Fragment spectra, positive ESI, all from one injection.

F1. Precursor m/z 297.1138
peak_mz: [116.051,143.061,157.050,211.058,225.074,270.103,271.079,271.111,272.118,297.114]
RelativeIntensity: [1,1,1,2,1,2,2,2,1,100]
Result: Neutral losses: HCN to 270.103. Low-mass fragments fit 143.061 C9H7N2+. Observed at 8.9 min.

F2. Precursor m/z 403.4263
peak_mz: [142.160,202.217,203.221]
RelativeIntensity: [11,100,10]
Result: Ion formula probably C24H55N2O2+. This ion alone may not settle the call. Observed at 8.2 min.
Assigned peaks: m/z 202.217 C12H28NO+; m/z 142.160 C9H20N+

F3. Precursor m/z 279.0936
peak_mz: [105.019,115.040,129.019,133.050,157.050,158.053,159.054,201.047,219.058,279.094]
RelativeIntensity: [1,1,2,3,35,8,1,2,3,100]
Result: Ion formula probably C18H16OP+. Observed at 8.6 min.

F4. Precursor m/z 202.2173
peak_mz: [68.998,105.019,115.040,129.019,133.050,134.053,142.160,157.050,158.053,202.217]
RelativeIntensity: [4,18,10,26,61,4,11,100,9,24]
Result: Ion formula probably C12H28NO+. The call may need more than this one scan. Some main peaks are unassigned, so the spectrum may be mixed. Observed at 8.5 min.

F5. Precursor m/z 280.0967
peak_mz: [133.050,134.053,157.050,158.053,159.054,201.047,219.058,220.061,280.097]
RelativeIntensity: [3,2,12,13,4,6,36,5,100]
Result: Ion formula probably C18H16OP+. The selected precursor is its M+1 isotope peak. Observed at 8.8 min.

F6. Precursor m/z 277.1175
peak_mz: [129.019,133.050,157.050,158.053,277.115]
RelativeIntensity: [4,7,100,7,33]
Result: Unknown. Observed at 8.2 min.

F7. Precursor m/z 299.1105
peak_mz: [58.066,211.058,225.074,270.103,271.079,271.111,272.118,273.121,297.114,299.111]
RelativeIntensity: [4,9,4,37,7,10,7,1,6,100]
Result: Composition C12H20NaO7+; not identified further. Observed at 8.7 min.

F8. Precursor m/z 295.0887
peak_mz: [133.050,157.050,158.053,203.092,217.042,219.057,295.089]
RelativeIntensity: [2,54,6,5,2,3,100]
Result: Ion formula probably C18H16O2P+. A better scan would help confirm this. Observed at 8.4 min.

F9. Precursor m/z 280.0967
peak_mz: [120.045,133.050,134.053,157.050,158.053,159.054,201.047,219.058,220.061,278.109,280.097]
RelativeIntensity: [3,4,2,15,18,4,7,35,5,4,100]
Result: Ion formula probably C18H16OP+. The selected precursor is its M+1 isotope peak. Observed at 8.3 min.

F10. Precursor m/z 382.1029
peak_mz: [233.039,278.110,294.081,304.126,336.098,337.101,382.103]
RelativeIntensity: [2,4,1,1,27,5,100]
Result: Tentative formulas, best first: C20H17FN3O2S+, score 0.09. Neutral losses: CH2O2 to 336.098. Observed at 7.8 min.

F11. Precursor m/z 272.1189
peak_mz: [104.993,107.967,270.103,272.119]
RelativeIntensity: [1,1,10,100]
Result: Ion formula probably C18H14N3+. A better scan would help confirm this. Observed at 8.7 min.

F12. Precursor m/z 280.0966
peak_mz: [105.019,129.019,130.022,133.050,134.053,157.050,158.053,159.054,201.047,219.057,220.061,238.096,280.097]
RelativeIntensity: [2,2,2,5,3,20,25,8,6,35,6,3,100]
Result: Ion formula probably C18H16OP+. The selected precursor is its M+1 isotope peak. Observed at 7.1 min.

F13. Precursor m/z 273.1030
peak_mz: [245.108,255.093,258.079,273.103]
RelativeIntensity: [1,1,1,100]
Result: Likely formula C18H12N2O ([M+H]+, ion C18H13N2O+). Observed at 8.6 min.
Assigned peaks: m/z 273.103 C18H13N2O+ precursor; m/z 258.079 C17H10N2O+•; m/z 255.093 C18H11N2+; m/z 245.108 C17H13N2+
Structure candidates for C18H12N2O [M+H]+, most likely first: 5,7-dihydroindolo[2,3-b]carbazol-6-ol, Oc1c2[nH]c3ccccc3c2cc2c1[nH]c1ccccc12 (24%); 11,12-dihydroindolo[2,3-a]carbazol-5-ol, Oc1cc2c3ccccc3[nH]c2c2[nH]c3ccccc3c12 (22%); O=C1C2=C3Nc4ccccc4C3C=CN2c2ccccc21 (14%); 3-(quinolin-8-ylmethylidene)-1H-indol-2-one, O=C1Nc2ccccc2C1=Cc1cccc2cccnc12 (5%); not listed (35%)

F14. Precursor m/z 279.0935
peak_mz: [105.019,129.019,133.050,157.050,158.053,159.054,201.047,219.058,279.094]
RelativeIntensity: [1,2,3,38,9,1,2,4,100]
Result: Ion formula probably C18H16OP+. Observed at 8.3 min.

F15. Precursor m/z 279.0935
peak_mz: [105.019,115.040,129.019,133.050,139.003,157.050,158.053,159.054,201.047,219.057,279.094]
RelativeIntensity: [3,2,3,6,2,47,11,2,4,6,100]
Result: Ion formula probably C18H16OP+. Observed at 7.5 min.

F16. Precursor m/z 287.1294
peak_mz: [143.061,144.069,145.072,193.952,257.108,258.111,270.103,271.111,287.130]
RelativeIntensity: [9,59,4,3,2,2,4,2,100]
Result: Ion formula probably C18H15N4+. Observed at 8.8 min.
Assigned peaks: m/z 287.130 C18H15N4+ precursor; m/z 270.103 C18H12N3+; m/z 144.069 C9H8N2+•; m/z 143.061 C9H7N2+

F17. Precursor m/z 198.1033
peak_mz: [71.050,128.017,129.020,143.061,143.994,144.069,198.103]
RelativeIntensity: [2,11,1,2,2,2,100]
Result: Composition C12H12N3+; not identified further. A better scan would help confirm this. Observed at 7.8 min.

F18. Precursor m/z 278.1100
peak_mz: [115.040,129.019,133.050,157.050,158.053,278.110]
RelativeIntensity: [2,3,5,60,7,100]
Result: Unassigned. Observed at 8.1 min.

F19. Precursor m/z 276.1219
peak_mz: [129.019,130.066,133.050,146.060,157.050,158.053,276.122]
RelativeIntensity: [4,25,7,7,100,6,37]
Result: Ion formula probably C13H19NNaO4+. Observed at 8.8 min.
Assigned peaks: m/z 276.122 C13H19NNaO4+ precursor; m/z 146.060 C9H8NO+; m/z 130.066 C9H8N+

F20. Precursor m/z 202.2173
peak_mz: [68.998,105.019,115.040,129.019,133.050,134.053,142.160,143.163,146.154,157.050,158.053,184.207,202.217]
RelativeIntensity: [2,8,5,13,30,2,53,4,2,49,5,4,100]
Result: Likely formula C12H27NO ([M+H]+, ion C12H28NO+). Observed at 8.1 min.

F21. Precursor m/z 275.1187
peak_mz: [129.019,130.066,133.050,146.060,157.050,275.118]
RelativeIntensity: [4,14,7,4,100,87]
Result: Low-mass fragments fit 130.066 C9H8N+. Observed at 8.8 min.

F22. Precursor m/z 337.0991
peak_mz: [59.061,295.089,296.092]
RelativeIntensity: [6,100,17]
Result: Tentative formulas, best first: C20H18O3P+, score 0.16. Neutral losses: C2H2O to 295.089. Observed at 8.8 min.

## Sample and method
Sample origin: Homo sapiens
Mass spectrometer: Q Exactive
Material: cultured cells
Study: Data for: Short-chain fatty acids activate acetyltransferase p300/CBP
